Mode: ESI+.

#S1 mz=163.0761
105.0341 63 (C7H5O+ loss of C3H6O)
106.0380 4
163.0761 100 (C10H11O2+ precursor)
Composition C10H11O2+; not identified further. This scan alone may not settle the call. Retention time: 6.3 min.
Structure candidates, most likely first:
Benzoylacetone, CC(=O)CC(=O)c1ccccc1 as [M+H]+ 16%
Allyl benzoate, C=CCOC(=O)c1ccccc1 as [M+H]+ 5%
3-hydroxypropyl benzoate, O=C(OCCCO)c1ccccc1 as [M+H-H2O]+ 3%
none of these 76%

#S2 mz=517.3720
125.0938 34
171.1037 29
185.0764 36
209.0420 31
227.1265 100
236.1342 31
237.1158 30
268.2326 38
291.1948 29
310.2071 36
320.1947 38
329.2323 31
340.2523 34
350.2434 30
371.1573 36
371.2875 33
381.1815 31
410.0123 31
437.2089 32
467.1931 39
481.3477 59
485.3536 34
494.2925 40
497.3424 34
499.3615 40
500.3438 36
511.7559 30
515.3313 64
Ion formula probably C26H54NaO8+. This ion alone may not settle the call. Some main peaks are unassigned, so the spectrum may be mixed. Retention time: 6.5 min.

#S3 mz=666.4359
110.0988 7
125.0663 8
167.1079 10 (C10H15O2+)
184.0730 100 (C5H15NO4P+)
185.0757 6
209.1600 7
231.1149 6
243.1320 6
244.1777 6
255.0535 5
260.1584 8
281.1426 5
283.2009 7 (C13H32O4P+)
291.2154 7 (C15H31O5+)
295.1468 6
295.9020 7
335.1783 7
353.2674 5 (C21H37O4+)
383.2104 6
425.3324 6
442.3243 5
488.3444 6
568.8586 9
570.8422 6
627.4309 6
631.4518 6
663.4147 6
666.4339 45 (C33H65NO10P+ precursor)
Ion formula probably C33H65NO10P+. Retention time: 6.6 min.

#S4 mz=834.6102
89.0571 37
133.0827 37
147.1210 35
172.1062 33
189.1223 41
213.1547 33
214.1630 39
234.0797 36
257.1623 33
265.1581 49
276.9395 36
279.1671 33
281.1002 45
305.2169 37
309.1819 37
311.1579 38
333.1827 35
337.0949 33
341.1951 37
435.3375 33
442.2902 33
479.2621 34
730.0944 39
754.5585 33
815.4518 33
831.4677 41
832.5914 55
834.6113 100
Ion formula probably C48H84NO10+. This spectrum alone may not be enough to confirm it. Retention time: 6.7 min.

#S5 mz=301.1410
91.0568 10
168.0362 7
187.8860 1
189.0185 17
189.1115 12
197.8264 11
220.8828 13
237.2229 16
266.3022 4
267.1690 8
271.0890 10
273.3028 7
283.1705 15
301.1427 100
Ion formula probably C16H22NaO4+. This scan alone may not settle the call. Retention time: 6.5 min.

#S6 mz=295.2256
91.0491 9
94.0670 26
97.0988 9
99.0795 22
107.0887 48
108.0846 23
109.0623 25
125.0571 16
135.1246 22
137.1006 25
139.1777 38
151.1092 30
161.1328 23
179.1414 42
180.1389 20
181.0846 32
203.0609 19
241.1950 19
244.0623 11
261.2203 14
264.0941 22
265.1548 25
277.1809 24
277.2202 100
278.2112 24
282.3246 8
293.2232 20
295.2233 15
Composition C18H31O3+; not identified further. This scan alone may not settle the call. Some main peaks are unassigned, so the spectrum may be mixed. Retention time: 6.2 min.

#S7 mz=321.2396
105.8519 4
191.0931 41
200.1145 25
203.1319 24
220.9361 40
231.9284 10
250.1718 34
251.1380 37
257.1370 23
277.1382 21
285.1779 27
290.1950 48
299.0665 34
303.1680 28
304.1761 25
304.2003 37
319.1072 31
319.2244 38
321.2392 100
Ion formula probably C18H34NaO3+. This ion alone may not settle the call. Some main peaks are unassigned, so the spectrum may be mixed. Retention time: 6.5 min.

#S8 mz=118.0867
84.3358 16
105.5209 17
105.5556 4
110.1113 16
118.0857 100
Composition C5H12NO2+; not identified further. This scan alone may not settle the call. Retention time: 6.6 min.

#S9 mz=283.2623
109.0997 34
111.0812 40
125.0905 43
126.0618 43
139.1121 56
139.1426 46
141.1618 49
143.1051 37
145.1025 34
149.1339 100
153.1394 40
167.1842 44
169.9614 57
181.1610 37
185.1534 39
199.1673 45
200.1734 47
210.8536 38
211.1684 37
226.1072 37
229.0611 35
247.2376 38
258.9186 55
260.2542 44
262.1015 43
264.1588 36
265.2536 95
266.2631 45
Ion formula probably C18H35O2+. Some main peaks are unassigned, so the spectrum may be mixed. Retention time: 6.7 min.

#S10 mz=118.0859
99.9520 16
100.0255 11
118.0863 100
Ion formula probably C5H12NO2+. This scan alone may not settle the call. Retention time: 6.2 min.

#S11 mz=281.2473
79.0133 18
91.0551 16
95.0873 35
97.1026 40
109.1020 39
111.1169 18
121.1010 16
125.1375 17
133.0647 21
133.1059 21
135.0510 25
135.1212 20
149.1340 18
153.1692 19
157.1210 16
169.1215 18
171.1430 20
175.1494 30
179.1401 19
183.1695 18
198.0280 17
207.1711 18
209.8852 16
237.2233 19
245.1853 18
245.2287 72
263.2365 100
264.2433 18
Composition C18H33O2+; not identified further. Some main peaks are unassigned, so the spectrum may be mixed. Retention time: 6.4 min.

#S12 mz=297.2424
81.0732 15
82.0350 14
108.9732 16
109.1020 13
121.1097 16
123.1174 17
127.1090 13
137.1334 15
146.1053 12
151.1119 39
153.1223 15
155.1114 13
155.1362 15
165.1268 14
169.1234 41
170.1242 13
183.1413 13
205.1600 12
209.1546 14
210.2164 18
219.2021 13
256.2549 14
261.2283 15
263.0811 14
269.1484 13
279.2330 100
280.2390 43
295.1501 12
Composition C18H33O3+; not identified further. Some main peaks are unassigned, so the spectrum may be mixed. Retention time: 6.6 min.

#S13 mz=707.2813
121.0987 12
124.9995 12
199.0838 13
213.1114 13
231.1178 13 (C18H15+)
287.1924 10
291.1542 11 (C15H24NaO4+)
323.2398 11
325.2659 12
350.7944 15
365.1350 100
365.1728 16
366.1397 22
423.3052 11
441.2628 12
441.2962 12
471.1331 10
481.3102 12
485.3528 13
493.3151 13
519.3300 11
547.3551 13
647.3850 11
661.3488 10
672.4528 11
673.4429 10
687.4280 10
705.4540 16
Ion formula probably C40H44NaO10+. This ion alone may not settle the call. Retention time: 6.4 min.

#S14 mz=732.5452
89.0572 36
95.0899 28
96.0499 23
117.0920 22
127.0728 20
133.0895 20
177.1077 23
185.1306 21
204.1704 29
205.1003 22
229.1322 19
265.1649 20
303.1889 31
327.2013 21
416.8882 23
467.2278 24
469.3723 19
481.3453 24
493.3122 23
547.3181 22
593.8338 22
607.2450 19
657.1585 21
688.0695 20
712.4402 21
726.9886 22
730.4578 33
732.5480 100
Ion formula probably C36H78NO13+. This scan alone may not settle the call. Retention time: 6.8 min.

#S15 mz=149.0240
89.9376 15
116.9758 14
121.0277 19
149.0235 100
Ion formula probably C8H5O3+. Retention time: 6.5 min.

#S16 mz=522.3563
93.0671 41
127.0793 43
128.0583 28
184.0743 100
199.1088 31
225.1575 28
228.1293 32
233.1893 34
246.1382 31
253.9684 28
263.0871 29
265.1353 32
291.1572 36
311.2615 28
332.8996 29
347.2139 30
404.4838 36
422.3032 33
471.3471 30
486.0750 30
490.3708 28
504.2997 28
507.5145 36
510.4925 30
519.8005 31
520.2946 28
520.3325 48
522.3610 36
Ion formula probably C26H53NO7P+. Some main peaks are unassigned, so the spectrum may be mixed. Retention time: 6.2 min.

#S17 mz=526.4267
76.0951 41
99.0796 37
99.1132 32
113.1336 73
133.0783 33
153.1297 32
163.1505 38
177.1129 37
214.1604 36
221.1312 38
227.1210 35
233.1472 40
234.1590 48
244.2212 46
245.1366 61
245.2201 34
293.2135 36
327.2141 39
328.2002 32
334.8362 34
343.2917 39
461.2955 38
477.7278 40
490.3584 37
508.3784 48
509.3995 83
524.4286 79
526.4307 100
Ion formula probably C27H60NO8+. This scan alone may not settle the call. Some main peaks are unassigned, so the spectrum may be mixed. Retention time: 6.8 min.

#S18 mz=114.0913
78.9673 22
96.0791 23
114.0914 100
Ion formula probably C6H12NO+. This scan alone may not settle the call. Retention time: 6.5 min.

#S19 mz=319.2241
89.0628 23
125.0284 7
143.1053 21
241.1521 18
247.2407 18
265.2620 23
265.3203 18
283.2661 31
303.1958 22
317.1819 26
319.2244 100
Composition C18H32NaO3+; not identified further. This ion alone may not settle the call. Retention time: 6.7 min.

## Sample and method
MS platform: maXis
Run type: blank
Method: C18 positive ESI, maXis Q-TOF
Study: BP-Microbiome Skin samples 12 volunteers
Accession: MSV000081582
